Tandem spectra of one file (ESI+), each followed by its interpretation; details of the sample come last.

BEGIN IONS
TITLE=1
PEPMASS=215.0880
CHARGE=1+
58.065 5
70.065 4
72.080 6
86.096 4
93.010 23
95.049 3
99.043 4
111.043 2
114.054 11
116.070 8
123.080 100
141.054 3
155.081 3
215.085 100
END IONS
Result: Small ions: 72.080 C4H10N+. Retention 1.5 min.

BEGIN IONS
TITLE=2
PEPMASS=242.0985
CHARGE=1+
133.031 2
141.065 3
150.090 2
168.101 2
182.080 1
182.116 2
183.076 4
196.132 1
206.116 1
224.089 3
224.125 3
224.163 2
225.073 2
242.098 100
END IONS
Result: Tentative composition C9H17NNaO5+. This scan alone may not settle the call. Retention 1.5 min.

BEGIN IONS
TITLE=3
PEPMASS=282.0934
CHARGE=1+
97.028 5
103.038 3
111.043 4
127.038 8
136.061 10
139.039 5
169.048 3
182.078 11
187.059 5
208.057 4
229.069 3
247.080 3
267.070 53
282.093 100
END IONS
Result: C11H17NNaO6+; most likely C11H17NO6 as [M+Na]+. No structure assigned. This scan alone may not settle the call. (p = 0.81). Retention 1.2 min.
Peak formulas, by exact mass: 282.093 C11H17NNaO6+ precursor; 267.070 C10H14NNaO6+•; 229.069 C10H13O6+ (CH4NNa lost); 208.057 C8H11NNaO4+ (C3H6O2 lost); 187.059 C8H11O5+ (C3H6NNaO lost); 182.078 C7H13NNaO3+ (C4H4O3 lost); 169.048 C8H9O4+ (C3H8NNaO2 lost); 139.039 C7H7O3+ (C4H10NNaO3 lost); 127.038 C6H7O3+ (C5H10NNaO3 lost); 111.043 C6H7O2+ (C5H10NNaO4 lost); 103.038 C4H7O3+ (C7H10NNaO3 lost); 97.028 C5H5O2+ (C6H12NNaO4 lost)

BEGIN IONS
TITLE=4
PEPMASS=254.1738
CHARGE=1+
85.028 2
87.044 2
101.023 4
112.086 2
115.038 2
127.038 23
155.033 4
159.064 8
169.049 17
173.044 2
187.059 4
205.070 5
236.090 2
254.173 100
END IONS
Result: Tentative composition C14H24NO3+. Retention 1.6 min.

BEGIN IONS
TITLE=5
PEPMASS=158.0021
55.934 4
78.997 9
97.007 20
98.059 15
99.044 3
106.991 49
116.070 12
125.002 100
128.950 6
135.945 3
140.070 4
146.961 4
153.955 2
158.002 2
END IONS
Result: Unassigned. Retention 1.5 min.

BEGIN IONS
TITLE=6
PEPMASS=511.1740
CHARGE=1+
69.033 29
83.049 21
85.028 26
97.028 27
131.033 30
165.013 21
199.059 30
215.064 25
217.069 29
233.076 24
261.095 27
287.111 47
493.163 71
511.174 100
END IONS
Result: Neutral losses: H2O to 493.163. Small ions: 131.033 C5H7O4+, 97.028 C5H5O2+, 85.028 C4H5O2+, 83.049 C5H7O+, 69.033 C4H5O+. Retention 1.4 min.

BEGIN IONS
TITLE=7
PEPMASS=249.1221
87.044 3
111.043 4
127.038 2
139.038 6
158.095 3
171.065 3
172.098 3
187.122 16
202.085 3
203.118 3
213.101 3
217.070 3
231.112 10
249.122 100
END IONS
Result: Tentative composition C13H17N2O3+. This scan alone may not settle the call. (p = 0.85). Retention 1.6 min.
Peak formulas, by exact mass: 249.122 C13H17N2O3+ precursor; 231.112 C13H15N2O2+ (H2O lost); 213.101 C13H13N2O+ (2 H2O lost); 202.085 C12H12NO2+ (CH5NO lost); 187.122 C12H15N2+ (CH2O3 lost); 172.098 C11H12N2+•; 158.095 C11H12N+ (C2H5NO3 lost); 139.038 C7H7O3+ (C6H10N2 lost); 127.038 C6H7O3+ (C7H10N2 lost); 111.043 C6H7O2+ (C7H10N2O lost); 87.044 C4H7O2+ (C9H10N2O lost)

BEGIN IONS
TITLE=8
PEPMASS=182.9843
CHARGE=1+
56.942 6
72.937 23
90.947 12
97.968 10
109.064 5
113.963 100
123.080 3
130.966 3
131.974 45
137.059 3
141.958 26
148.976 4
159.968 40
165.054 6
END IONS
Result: Likely inorganic or metal-containing ion. (p = 0.80). Retention 1.6 min.

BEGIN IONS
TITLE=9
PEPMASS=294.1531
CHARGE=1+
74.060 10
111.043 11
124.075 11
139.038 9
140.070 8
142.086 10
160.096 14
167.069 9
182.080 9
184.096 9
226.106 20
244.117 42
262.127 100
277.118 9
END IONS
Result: C12H24NO7+; most likely C12H23NO7 as [M+H]+. No structure assigned. (p = 0.90). Retention 1.6 min.
Peak formulas, by exact mass: 262.127 C11H20NO6+ (CH4O lost); 244.117 C11H18NO5+ (CH6O2 lost); 226.106 C11H16NO4+ (CH8O3 lost); 184.096 C9H14NO3+ (C3H10O4 lost); 182.080 C9H12NO3+ (C3H12O4 lost); 167.069 C9H11O3+ (C3H13NO4 lost); 160.096 C7H14NO3+ (C5H10O4 lost); 142.086 C7H12NO2+ (C5H12O5 lost); 140.070 C7H10NO2+ (C5H14O5 lost); 139.038 C7H7O3+ (C5H17NO4 lost); 124.075 C7H10NO+ (C5H14O6 lost); 111.043 C6H7O2+ (C6H17NO5 lost); 74.060 C3H8NO+

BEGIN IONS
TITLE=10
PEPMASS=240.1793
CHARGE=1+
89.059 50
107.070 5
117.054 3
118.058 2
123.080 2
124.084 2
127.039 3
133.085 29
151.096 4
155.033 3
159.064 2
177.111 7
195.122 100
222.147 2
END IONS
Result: [M+NH4]+ of C10H22O5, probably 3,6,9,12-Tetraoxatetradecan-1-ol, CCOCCOCCOCCOCCO. Class: Organooxygen compounds. (p = 0.72). Retention 1.7 min.
Peak formulas, by exact mass: 195.122 C8H19O5+ (C2H7N lost); 177.111 C8H17O4+ (C2H9NO lost); 151.096 C6H15O4+ (C4H11NO lost); 107.070 C4H11O3+ (C6H15NO2 lost); 89.059 C4H9O2+ (C6H17NO3 lost)
Structure candidates for C10H22O5 [M+NH4]+, most likely first: 72% 3,6,9,12-Tetraoxatetradecan-1-ol, CCOCCOCCOCCOCCO; 28% not listed

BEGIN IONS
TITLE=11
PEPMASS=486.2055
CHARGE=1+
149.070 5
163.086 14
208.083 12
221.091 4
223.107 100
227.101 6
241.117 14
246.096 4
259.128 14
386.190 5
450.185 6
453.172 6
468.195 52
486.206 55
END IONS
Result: Tentative composition C21H32N3O10+. (p = 0.59). Retention 1.2 min.
Peak formulas, by exact mass: 486.206 C21H32N3O10+ precursor; 468.195 C21H30N3O9+ (H2O lost); 450.185 C21H28N3O8+ (2 H2O lost); 386.190 C17H28N3O7+ (C4H4O3 lost); 259.128 C11H19N2O5+; 241.117 C11H17N2O4+; 227.101 C10H15N2O4+; 223.107 C11H15N2O3+; 221.091 C11H13N2O3+; 208.083 C10H12N2O3+•; 163.086 C9H11N2O+; 149.070 C8H9N2O+

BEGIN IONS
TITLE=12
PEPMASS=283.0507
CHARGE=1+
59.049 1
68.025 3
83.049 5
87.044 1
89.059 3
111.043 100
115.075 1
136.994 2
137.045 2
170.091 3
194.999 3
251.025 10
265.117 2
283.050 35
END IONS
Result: Neutral losses: CH4O to 251.025. Formula candidates: C17H12ClO2+ (score 0.89, explains 80%). If C17H12ClO2+: peaks explained: 251.025 C16H8ClO+, 111.043 C6H7O2+, 83.049 C5H7O+. Retention 1.3 min.

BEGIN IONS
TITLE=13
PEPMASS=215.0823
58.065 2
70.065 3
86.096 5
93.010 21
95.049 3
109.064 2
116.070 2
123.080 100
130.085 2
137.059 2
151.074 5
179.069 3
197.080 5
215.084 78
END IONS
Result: Small ions: 151.074 C9H11O2+, 123.080 C8H11O+. Retention 1.6 min.

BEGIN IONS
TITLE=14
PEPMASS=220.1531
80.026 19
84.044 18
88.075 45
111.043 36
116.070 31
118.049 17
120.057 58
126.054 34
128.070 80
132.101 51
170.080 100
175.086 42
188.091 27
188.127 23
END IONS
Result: C10H22NO4+; most likely C10H21NO4 as [M+H]+. No structure assigned. (p = 0.84). Retention 1.6 min.
Peak formulas, by exact mass: 188.127 C9H18NO3+ (CH4O lost); 132.101 C6H14NO2+ (C4H8O2 lost); 120.057 C8H8O+•; 118.049 C4H8NO3+ (C6H14O lost); 116.070 C5H10NO2+ (C5H12O2 lost); 111.043 C6H7O2+ (C4H15NO2 lost); 88.075 C4H10NO+ (C6H12O3 lost); 84.044 C4H6NO+ (C6H16O3 lost); 80.026 C5H4O+•

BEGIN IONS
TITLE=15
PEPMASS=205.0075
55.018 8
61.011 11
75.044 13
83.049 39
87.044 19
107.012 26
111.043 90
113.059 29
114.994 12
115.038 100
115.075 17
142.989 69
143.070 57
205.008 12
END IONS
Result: Not annotated. Retention 1.2 min.

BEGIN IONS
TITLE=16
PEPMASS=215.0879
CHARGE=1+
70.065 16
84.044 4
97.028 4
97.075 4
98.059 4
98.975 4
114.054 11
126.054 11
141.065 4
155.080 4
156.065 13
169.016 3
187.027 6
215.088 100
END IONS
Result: Small ions: 156.065 C7H10NO3+, 141.065 C6H9N2O2+, 98.059 C5H8NO+, 97.075 C5H9N2+, 84.044 C4H6NO+. Retention 1.2 min.

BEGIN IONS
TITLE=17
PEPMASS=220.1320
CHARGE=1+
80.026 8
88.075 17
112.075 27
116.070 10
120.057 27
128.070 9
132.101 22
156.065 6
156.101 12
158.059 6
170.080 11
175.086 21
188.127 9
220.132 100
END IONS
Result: Tentative composition C13H18NO2+. (p = 0.89). Retention 1.7 min.
Peak formulas, by exact mass: 220.132 C13H18NO2+ precursor; 158.059 C10H8NO+ (C3H10O lost); 156.101 C8H14NO2+ (C5H4 lost); 132.101 C6H14NO2+ (C7H4 lost); 128.070 C6H10NO2+ (C7H8 lost); 120.057 C8H8O+•; 116.070 C5H10NO2+ (C8H8 lost); 112.075 C6H10NO+ (C7H8O lost); 88.075 C4H10NO+ (C9H8O lost); 80.026 C5H4O+•

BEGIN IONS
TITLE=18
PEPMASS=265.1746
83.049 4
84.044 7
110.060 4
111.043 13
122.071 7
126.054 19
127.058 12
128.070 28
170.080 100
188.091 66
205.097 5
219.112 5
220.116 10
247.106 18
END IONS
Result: C11H25N2O5+; most likely C11H21NO5 as [M+NH4]+. No structure assigned. (p = 0.82). Retention 1.5 min.
Peak formulas, by exact mass: 220.116 C9H18NO5+ (C2H7N lost); 188.091 C8H14NO4+ (C3H11NO lost); 170.080 C8H12NO3+ (C3H13NO2 lost); 128.070 C6H10NO2+ (C5H15NO3 lost); 126.054 C6H8NO2+ (C5H17NO3 lost); 111.043 C6H7O2+ (C5H18N2O3 lost); 110.060 C6H8NO+ (C5H17NO4 lost); 84.044 C4H6NO+ (C7H19NO4 lost)

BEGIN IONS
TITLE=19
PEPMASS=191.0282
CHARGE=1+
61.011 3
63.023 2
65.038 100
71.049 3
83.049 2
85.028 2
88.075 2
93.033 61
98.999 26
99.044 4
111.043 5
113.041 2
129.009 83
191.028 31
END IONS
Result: Small ions: 65.038 C5H5+. Formula candidates: C8H12ClOS+ (score 0.08, explains 76%); C7H12O2PS+ (score 0.08, explains 91%). Retention 1.2 min.

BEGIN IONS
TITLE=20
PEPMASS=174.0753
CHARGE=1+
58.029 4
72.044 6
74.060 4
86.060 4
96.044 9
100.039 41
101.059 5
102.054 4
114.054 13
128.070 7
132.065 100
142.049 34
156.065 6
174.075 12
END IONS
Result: C7H12NO4+; most likely C7H11NO4 as [M+H]+. No structure assigned. (p = 0.90). Retention 1.6 min.
Peak formulas, by exact mass: 174.075 C7H12NO4+ precursor; 156.065 C7H10NO3+ (H2O lost); 142.049 C6H8NO3+ (CH4O lost); 132.065 C5H10NO3+ (C2H2O lost); 128.070 C6H10NO2+ (CH2O2 lost); 114.054 C5H8NO2+ (C2H4O2 lost); 102.054 C4H8NO2+ (C3H4O2 lost); 101.059 C5H9O2+ (C2H3NO2 lost); 100.039 C4H6NO2+ (C3H6O2 lost); 96.044 C5H6NO+ (C2H6O3 lost); 74.060 C3H8NO+ (C4H4O3 lost); 72.044 C3H6NO+ (C4H6O3 lost); 58.029 C2H4NO+ (C5H8O3 lost)

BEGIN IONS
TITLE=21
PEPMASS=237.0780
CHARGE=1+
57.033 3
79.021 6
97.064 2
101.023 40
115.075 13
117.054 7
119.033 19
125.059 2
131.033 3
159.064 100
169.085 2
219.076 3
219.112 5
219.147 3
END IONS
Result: Formula candidates: C9H17O5S+ (score 0.81, explains 84%). Top candidate: [M+H]+ of C9H16O5S. If C9H17O5S+: peaks explained: 159.064 C7H11O4+, 119.033 C4H7O4+, 117.054 C5H9O3+, 115.075 C6H11O2+, 101.023 C4H5O3+, 79.021 C2H7OS+. Retention 1.2 min.

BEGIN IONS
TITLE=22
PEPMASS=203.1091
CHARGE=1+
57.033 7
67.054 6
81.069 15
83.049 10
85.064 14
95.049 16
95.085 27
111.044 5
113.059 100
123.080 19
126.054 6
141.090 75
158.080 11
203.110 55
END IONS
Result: C10H19O2S+; most likely C10H19O2S as [M]+. No structure assigned. (p = 0.85). Retention 1.7 min.
Peak formulas, by exact mass: 203.110 C10H19O2S+ precursor; 141.090 C8H13O2+ (C2H6S lost); 123.080 C8H11O+ (C2H8OS lost); 113.059 C6H9O2+ (C4H10S lost); 111.044 C6H7O2+ (C4H12S lost); 95.085 C7H11+ (C3H8O2S lost); 95.049 C6H7O+ (C4H12OS lost); 85.064 C5H9O+ (C5H10OS lost); 83.049 C5H7O+ (C5H12OS lost); 81.069 C6H9+ (C4H10O2S lost); 67.054 C5H7+ (C5H12O2S lost); 57.033 C3H5O+ (C7H14OS lost)

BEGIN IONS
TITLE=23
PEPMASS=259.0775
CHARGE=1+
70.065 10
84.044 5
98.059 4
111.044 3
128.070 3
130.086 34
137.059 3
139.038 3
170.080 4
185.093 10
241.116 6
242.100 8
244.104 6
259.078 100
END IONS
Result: Not annotated. Retention 1.6 min.

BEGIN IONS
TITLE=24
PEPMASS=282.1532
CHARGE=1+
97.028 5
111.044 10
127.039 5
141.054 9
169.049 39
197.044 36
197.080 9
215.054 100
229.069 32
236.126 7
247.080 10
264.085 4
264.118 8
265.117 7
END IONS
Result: Tentative composition C11H24NO7+. Another ion of the same compound would help confirm this. Retention 1.6 min.

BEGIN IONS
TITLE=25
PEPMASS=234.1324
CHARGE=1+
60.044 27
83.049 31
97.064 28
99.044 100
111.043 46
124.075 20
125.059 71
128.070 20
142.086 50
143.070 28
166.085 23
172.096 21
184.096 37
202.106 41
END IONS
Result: Tentatively N-(4-hydroxy-2,5-dimethoxy-6-methyloxan-3-yl)acetamide, COC1OC(C)C(OC)C(O)C1NC(C)=O or a related isomer (C10H19NO5, [M+H]+). Class: Organooxygen compounds. (p = 0.50). Retention 1.5 min.
Peak formulas, by exact mass: 202.106 C9H16NO4+ (CH4O lost); 184.096 C9H14NO3+ (CH6O2 lost); 172.096 C8H14NO3+ (C2H6O2 lost); 166.085 C9H12NO2+ (CH8O3 lost); 143.070 C7H11O3+ (C3H9NO2 lost); 142.086 C7H12NO2+ (C3H8O3 lost); 128.070 C6H10NO2+ (C4H10O3 lost); 125.059 C7H9O2+ (C3H11NO3 lost); 124.075 C7H10NO+ (C3H10O4 lost); 111.043 C6H7O2+ (C4H13NO3 lost); 99.044 C5H7O2+ (C5H13NO3 lost); 97.064 C6H9O+ (C4H11NO4 lost); 83.049 C5H7O+ (C5H13NO4 lost); 60.044 C2H6NO+ (C8H14O4 lost)

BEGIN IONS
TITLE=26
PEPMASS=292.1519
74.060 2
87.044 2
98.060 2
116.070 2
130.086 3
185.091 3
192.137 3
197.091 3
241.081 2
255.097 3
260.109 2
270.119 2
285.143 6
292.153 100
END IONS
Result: Tentative composition C16H22NO4+. This scan alone may not settle the call. (p = 0.69). Retention 1.4 min.
Peak formulas, by exact mass: 292.153 C16H22NO4+ precursor; 192.137 C12H18NO+ (C4H4O3 lost); 130.086 C6H12NO2+ (C10H10O2 lost); 116.070 C5H10NO2+ (C11H12O2 lost); 98.060 C5H8NO+ (C11H14O3 lost); 87.044 C4H7O2+; 74.060 C3H8NO+

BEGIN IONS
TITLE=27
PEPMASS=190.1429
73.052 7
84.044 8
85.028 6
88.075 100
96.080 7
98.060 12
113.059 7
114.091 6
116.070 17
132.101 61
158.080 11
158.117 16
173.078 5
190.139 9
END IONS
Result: C9H20NO3+; most likely C9H19NO3 as [M+H]+. No structure assigned. (p = 0.84). Retention 1.4 min.
Peak formulas, by exact mass: 158.117 C8H16NO2+ (CH4O lost); 132.101 C6H14NO2+ (C3H6O lost); 116.070 C5H10NO2+ (C4H10O lost); 114.091 C6H12NO+ (C3H8O2 lost); 113.059 C6H9O2+ (C3H11NO lost); 98.060 C5H8NO+ (C4H12O2 lost); 96.080 C6H10N+ (C3H10O3 lost); 88.075 C4H10NO+ (C5H10O2 lost); 85.028 C4H5O2+ (C5H15NO lost); 84.044 C4H6NO+ (C5H14O2 lost)
Structure candidates for C9H19NO3 [M+H]+, most likely first: 13% 4-(dimethylamino)-6-methoxy-2-methyloxan-3-ol, COC1CC(N(C)C)C(O)C(C)O1; 87% not listed

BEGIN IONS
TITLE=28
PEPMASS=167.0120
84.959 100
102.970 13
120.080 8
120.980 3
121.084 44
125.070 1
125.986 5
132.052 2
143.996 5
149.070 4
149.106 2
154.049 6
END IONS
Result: Likely inorganic or metal-containing ion. This scan alone may not settle the call. (p = 0.78). Retention 1.6 min.

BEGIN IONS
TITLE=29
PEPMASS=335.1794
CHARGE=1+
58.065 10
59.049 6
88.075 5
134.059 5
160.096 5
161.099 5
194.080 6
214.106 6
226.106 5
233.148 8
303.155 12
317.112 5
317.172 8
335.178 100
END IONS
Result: Tentative composition C14H27N2O7+. Another ion of the same compound would help confirm this. (p = 0.76). Retention 1.4 min.
Peak formulas, by exact mass: 335.178 C14H27N2O7+ precursor; 233.148 C10H21N2O4+ (C4H6O3 lost); 226.106 C11H16NO4+ (C3H11NO3 lost); 214.106 C10H16NO4+ (C4H11NO3 lost); 160.096 C7H14NO3+ (C7H13NO4 lost); 134.059 C8H8NO+; 88.075 C4H10NO+; 59.049 C3H7O+; 58.065 C3H8N+

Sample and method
Source given for the study: environmental samples
Preparation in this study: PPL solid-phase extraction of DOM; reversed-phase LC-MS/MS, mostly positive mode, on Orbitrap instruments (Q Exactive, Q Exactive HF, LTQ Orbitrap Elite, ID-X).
Material: algae extract 5% in marine DOM
Method: laboratory 30
Extract: PPL solid-phase extraction
Study: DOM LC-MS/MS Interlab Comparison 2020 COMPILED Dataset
